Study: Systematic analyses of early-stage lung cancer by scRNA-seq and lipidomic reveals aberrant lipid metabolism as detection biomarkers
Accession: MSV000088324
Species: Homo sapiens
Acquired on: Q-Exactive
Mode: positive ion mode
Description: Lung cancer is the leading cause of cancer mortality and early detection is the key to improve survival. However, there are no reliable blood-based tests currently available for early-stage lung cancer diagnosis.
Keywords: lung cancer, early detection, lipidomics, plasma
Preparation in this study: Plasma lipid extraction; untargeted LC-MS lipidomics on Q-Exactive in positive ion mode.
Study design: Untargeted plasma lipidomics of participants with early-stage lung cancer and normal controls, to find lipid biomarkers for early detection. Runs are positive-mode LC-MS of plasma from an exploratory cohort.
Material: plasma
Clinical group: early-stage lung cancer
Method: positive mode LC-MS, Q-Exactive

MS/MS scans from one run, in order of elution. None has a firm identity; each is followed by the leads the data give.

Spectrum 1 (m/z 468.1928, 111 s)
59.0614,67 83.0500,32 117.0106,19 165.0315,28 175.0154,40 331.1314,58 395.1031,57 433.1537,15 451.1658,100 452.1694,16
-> Neutral losses: NH3 to 451.1658. By mass alone: 59.0614 C2H7N2+. Tentative formulas, best first: C21H31N3O7P+ (score 0.10, explains 92%).

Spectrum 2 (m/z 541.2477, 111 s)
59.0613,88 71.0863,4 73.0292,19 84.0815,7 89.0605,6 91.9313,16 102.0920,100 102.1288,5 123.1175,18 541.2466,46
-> By mass alone: 123.1175 C9H15+, 89.0605 C4H9O2+, 84.0815 C5H10N+, 73.0292 C3H5O2+, 59.0613 C2H7N2+.

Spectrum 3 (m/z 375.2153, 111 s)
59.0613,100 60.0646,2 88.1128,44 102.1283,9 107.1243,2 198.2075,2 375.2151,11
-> The ion is C22H31O5+. A better scan would help confirm this. Much of the strong signal is not assigned to this ion.

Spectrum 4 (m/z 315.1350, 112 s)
59.0613,100(C2H7N2+) 85.0292,16(C4H5O2+) 88.1127,13 227.1178,34(C14H15N2O+ (C3H4O3 lost)) 232.9288,13 255.1124,29(C15H15N2O2+ (C2H4O2 lost)) 269.1285,16(C16H17N2O2+ (CH2O2 lost)) 287.1394,18(C16H19N2O3+ (CO lost)) 297.1234,15(C17H17N2O3+ (H2O lost)) 315.1360,19(precursor)
-> Best ion formula, uncertain: C17H19N2O4+. Confidence 0.72.
Structure candidates for C17H18N2O4 [M+H]+, most likely first: C=CC1=C(C)C(=O)NC1=Cc1[nH]c(C=O)c(CCC(=O)O)c1C 6% | DMCM, CCc1c(C(=O)OC)ncc2[nH]c3cc(OC)c(OC)cc3c12 5% | C=CC1=C(C)C(=Cc2[nH]c(C=O)c(CCC(=O)O)c2C)NC1=O 4% | other 85%

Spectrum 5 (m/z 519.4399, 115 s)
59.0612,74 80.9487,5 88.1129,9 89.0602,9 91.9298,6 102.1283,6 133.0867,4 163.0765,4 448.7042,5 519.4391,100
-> The ion is C31H60NaO4+. Another ion of the same compound would help confirm this.

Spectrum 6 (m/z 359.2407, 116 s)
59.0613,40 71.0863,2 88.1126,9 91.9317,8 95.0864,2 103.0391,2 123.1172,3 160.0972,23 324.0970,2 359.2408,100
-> The ion is C17H36NaO6+. Another ion of the same compound would help confirm this.

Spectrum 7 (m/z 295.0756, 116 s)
59.0613,4 82.9457,2 91.9313,3 103.0760,3 138.0105,3(C7H5ClN+) 192.0326,3(C9H7ClN3+) 241.0532,4(C14H10ClN2+ (C2H2N2 lost)) 267.0559,62 268.0607,7 295.0752,100(precursor)
-> [M+H]+ of C16H11ClN4; best candidate, uncertain: estazolam, Clc1ccc2c(c1)C(c1ccccc1)=NCc1nncn1-2. Confidence 0.59.
Structure candidates for C16H11ClN4 [M+H]+, most likely first: estazolam, Clc1ccc2c(c1)C(c1ccccc1)=NCc1nncn1-2 59% | other 41%

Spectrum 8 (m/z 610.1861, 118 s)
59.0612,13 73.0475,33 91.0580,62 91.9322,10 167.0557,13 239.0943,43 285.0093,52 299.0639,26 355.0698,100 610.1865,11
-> Likely siloxane background ion. Confidence 0.95.
